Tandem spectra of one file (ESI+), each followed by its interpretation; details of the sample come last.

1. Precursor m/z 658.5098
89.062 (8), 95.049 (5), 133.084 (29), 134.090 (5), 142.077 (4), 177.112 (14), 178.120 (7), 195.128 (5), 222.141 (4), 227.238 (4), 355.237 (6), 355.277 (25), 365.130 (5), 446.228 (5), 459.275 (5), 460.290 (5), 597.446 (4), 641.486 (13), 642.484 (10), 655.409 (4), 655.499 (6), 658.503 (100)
Ion formula probably C33H72NO11+. Estimated probability 0.75. tR 408 s.
Fragment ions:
- 95.049 C6H7O+
- 133.084 C6H13O3+
- 177.112 C8H17O4+
- 227.238 C15H31O+
- 459.275 C20H43O11+ loss of C13H29N
- 641.486 C33H69O11+ loss of NH3
- 642.484 C32H68NO11+ loss of CH4
- 658.503 C33H72NO11+ (precursor)

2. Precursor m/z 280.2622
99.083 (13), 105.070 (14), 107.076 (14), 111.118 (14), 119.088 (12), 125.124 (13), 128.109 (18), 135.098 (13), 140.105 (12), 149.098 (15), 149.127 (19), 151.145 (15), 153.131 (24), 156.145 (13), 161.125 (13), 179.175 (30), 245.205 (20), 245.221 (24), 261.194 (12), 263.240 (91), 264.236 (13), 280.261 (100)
Ion formula probably C18H34NO+. tR 409 s.

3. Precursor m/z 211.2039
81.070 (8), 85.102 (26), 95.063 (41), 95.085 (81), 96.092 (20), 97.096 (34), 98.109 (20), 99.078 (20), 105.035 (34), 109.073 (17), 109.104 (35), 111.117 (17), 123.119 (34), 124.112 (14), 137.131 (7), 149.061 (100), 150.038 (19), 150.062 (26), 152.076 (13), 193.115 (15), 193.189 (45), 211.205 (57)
Composition C14H27O+; not identified further. A better scan would help confirm this. Much of the strong signal is not assigned to this ion. tR 419 s.

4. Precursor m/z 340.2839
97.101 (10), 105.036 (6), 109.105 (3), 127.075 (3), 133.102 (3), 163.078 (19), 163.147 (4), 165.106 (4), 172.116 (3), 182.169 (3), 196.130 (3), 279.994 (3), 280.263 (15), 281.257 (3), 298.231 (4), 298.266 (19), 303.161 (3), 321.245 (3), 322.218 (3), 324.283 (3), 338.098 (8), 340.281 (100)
Ion formula probably C20H38NO3+. A better scan would help confirm this. tR 406 s.

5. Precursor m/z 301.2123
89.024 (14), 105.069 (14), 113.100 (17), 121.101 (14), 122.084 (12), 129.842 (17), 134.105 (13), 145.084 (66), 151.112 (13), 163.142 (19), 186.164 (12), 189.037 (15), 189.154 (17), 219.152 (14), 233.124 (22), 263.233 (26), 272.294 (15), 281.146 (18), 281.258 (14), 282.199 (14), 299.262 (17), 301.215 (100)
Ion formula probably C18H30NaO2+. Another ion of the same compound would help confirm this. Much of the strong signal is not assigned to this ion. tR 417 s.

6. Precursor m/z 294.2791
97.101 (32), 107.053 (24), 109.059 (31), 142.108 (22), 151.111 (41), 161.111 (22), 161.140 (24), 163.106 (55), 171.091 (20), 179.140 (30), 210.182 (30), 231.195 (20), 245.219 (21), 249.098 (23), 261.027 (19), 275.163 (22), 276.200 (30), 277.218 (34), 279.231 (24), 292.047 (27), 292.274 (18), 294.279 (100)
Small ions: 97.101 C7H13+. tR 423 s.

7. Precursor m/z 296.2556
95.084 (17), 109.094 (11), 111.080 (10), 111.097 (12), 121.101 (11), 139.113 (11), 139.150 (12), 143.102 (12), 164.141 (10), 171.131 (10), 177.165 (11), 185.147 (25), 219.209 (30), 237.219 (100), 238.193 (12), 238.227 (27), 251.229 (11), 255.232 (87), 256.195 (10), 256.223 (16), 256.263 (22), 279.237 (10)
Ion formula probably C18H34NO2+. A better scan would help confirm this. Estimated probability 0.80. tR 428 s.
Fragment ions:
- 95.084 C7H11+
- 111.080 C7H11O+ loss of C11H23NO
- 121.101 C9H13+ loss of C9H21NO2
- 139.113 C9H15O+ loss of C9H19NO
- 177.165 C13H21+ loss of C5H13NO2
- 219.209 C16H27+ loss of C2H7NO2
- 237.219 C16H29O+ loss of C2H5NO
- 255.232 C16H31O2+ loss of C2H3N

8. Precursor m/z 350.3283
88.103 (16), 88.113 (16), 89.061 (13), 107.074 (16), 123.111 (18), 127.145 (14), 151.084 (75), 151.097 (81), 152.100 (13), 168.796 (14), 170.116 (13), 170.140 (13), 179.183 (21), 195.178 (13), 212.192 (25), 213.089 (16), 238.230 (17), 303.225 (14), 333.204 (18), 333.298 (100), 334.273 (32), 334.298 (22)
Small ions: 89.061 C4H9O2+, 88.113 C5H14N+. tR 415 s.

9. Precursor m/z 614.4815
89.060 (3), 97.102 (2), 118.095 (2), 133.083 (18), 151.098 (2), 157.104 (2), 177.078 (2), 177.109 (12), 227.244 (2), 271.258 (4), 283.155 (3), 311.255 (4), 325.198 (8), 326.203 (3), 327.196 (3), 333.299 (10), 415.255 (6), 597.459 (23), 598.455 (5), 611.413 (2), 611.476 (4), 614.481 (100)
Ion formula probably C31H68NO10+. A better scan would help confirm this. Estimated probability 0.74. tR 408 s.
Fragment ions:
- 89.060 C4H9O2+
- 97.102 C7H13+
- 151.098 C6H15O4+
- 177.078 C7H13O5+
- 283.155 C15H23O5+
- 311.255 C19H35O3+
- 333.299 C19H41O4+
- 415.255 C18H39O10+ loss of C13H29N
- 597.459 C31H65O10+ loss of NH3
- 598.455 C30H64NO10+ loss of CH4
- 614.481 C31H68NO10+ (precursor)

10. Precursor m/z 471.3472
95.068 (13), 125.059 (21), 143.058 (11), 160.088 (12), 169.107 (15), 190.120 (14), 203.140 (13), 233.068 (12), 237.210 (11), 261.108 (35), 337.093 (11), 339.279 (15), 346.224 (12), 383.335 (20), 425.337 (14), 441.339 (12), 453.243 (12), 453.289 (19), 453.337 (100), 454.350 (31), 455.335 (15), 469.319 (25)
Ion formula probably C30H47O4+. tR 427 s.

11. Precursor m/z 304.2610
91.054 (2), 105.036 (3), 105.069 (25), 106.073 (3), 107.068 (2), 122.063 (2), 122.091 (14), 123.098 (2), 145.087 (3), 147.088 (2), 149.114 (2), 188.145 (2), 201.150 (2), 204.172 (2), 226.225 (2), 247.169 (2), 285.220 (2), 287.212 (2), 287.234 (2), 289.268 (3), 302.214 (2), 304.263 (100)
C20H34NO+; most likely C20H33NO as [M+H]+. No structure assigned. A better scan would help confirm this. Estimated probability 0.78. tR 415 s.
Fragment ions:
- 91.054 C7H7+
- 105.069 C8H9+ loss of C12H25NO
- 188.145 C13H18N+ loss of C7H16O
- 287.234 C20H31O+ loss of NH3
- 304.263 C20H34NO+ (precursor)
Ranked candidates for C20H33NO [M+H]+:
- Phenylethylamide 303.3, CCCCCCCCCCCC(=O)NCCc1ccccc1: 0.22
- something else: 0.78

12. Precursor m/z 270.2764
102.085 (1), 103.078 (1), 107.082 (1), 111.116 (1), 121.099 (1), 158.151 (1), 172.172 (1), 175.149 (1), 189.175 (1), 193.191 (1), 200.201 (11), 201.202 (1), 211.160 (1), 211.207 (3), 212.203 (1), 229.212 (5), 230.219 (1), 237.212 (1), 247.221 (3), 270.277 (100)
[M+H]+ of C17H35NO; a weak lead is amylamine-C12:0, CCCCCCCCCCCC(=O)NCCCCC or something close to it. Estimated probability 0.50. tR 420 s.
Fragment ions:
- 111.116 C8H15+ loss of C9H21NO
- 200.201 C12H26NO+ loss of C5H10
- 211.207 C14H27O+ loss of C3H9N
- 212.203 C13H26NO+ loss of C4H10
- 270.277 C17H36NO+ (precursor)
Ranked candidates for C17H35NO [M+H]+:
- amylamine-C12:0, CCCCCCCCCCCC(=O)NCCCCC: 0.18
- something else: 0.82

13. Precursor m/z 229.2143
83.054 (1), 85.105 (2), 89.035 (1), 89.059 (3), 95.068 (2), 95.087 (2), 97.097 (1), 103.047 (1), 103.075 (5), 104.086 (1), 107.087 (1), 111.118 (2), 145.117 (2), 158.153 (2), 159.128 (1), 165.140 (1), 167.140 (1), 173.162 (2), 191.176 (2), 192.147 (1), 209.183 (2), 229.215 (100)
Ion formula probably C14H29O2+. tR 419 s.

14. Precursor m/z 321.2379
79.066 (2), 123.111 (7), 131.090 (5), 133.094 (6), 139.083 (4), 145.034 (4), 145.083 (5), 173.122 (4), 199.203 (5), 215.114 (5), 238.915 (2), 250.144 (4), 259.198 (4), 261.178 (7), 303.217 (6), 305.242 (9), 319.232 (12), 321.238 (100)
Ion formula probably C18H34NaO3+. Another ion of the same compound would help confirm this. tR 407 s.

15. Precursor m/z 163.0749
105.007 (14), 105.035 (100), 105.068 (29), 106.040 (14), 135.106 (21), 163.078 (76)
Tentative formulas, best first: C10H11O2+, score 0.70. tR 417 s.

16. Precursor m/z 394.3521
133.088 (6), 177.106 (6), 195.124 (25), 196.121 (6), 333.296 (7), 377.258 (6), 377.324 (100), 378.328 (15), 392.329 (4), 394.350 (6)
C21H48NO5+; most likely C21H44O5 as [M+NH4]+. No structure assigned. A better scan would help confirm this. Estimated probability 0.92. tR 414 s.
Fragment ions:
- 195.124 C8H19O5+ loss of C13H29N
- 333.296 C19H41O4+ loss of C2H7NO
- 377.324 C21H45O5+ loss of NH3
- 394.350 C21H48NO5+ (precursor)
Ranked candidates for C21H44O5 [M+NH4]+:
- 2-[2-[2-(2-tridecoxyethoxy)ethoxy]ethoxy]ethanol, CCCCCCCCCCCCCOCCOCCOCCOCCO: 0.21
- 2-[2-[2-[2-(11-methyldodecoxy)ethoxy]ethoxy]ethoxy]ethanol, CC(C)CCCCCCCCCCOCCOCCOCCOCCO: 0.09
- CCCCCCCCCC(C)CCOCCOCCOCCOCCO (in silico): 0.03
- something else: 0.67

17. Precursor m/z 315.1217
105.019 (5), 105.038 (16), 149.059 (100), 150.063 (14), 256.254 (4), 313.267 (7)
Tentatively Diethylene glycol dibenzoate, O=C(OCCOCCOC(=O)c1ccccc1)c1ccccc1 (C18H18O5, [M+H]+). A better scan would help confirm this. Estimated probability 0.62. tR 426 s.
Fragment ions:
- 105.019 C3H5O4+
- 149.059 C9H9O2+ loss of C9H10O3
Ranked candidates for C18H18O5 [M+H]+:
- Diethylene glycol dibenzoate, O=C(OCCOCCOC(=O)c1ccccc1)c1ccccc1: 0.62
- something else: 0.38

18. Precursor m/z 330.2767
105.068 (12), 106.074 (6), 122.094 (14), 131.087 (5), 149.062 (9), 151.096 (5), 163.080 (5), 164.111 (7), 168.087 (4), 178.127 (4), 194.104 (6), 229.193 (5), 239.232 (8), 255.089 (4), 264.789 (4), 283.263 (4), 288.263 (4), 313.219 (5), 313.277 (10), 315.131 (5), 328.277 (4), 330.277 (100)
Ion formula probably C22H36NO+. A better scan would help confirm this. tR 426 s.

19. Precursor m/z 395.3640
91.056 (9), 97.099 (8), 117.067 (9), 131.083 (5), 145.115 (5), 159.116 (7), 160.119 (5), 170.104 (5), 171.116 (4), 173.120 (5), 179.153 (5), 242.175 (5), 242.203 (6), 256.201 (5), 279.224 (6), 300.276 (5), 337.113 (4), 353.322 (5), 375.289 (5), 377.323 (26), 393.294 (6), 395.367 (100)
Ion formula probably C29H47+. A better scan would help confirm this. tR 422 s.

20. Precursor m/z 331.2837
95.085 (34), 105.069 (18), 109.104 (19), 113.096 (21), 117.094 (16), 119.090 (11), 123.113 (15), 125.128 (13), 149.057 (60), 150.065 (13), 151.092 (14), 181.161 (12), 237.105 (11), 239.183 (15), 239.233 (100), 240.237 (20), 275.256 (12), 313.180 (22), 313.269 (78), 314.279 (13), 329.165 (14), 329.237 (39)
C19H39O4+; most likely C19H38O4 as [M+H]+. No structure assigned. Much of the strong signal is not assigned to this ion. tR 432 s.

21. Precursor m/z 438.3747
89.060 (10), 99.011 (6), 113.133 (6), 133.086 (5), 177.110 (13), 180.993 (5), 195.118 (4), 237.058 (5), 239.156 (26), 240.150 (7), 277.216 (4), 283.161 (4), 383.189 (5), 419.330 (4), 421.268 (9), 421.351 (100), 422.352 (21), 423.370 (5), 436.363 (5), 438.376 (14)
C23H52NO6+; most likely C23H48O6 as [M+NH4]+. No structure assigned. A better scan would help confirm this. Estimated probability 0.72. tR 408 s.
Fragment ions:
- 113.133 C8H17+
- 421.351 C23H49O6+ loss of NH3
- 438.376 C23H52NO6+ (precursor)
Ranked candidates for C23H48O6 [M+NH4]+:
- 2-[2-[2-[2-(2-tridecoxyethoxy)ethoxy]ethoxy]ethoxy]ethanol, CCCCCCCCCCCCCOCCOCCOCCOCCOCCO: 0.10
- CC(C)CCCCCCCCCCOCCOCCOCCOCCOCCO: 0.03
- something else: 0.87

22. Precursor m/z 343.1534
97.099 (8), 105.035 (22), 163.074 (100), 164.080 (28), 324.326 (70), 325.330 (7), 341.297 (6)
[M+H]+ of C20H22O5, probably Di(propylene glycol) dibenzoate, CC(COCC(C)OC(=O)c1ccccc1)OC(=O)c1ccccc1. Estimated probability 0.79. tR 414 s.
Fragment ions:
- 105.035 C7H5O+ benzoyl
- 163.074 C10H11O2+ loss of C10H12O3
Ranked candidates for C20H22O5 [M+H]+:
- Di(propylene glycol) dibenzoate, CC(COCC(C)OC(=O)c1ccccc1)OC(=O)c1ccccc1: 0.79
- 2-(2-benzoyloxypropoxy)propyl benzoate, CC(COC(=O)c1ccccc1)OCC(C)OC(=O)c1ccccc1: 0.09
- something else: 0.12

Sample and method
Sample origin: Homo sapiens
MS platform: maXis
Sample metadata: clinical group: deceased; treatment: decomposition of donor body outdoors; method: reverse phase C18, positive ESI, maXis II; extract: 80% methanol; material: skin swab
Title: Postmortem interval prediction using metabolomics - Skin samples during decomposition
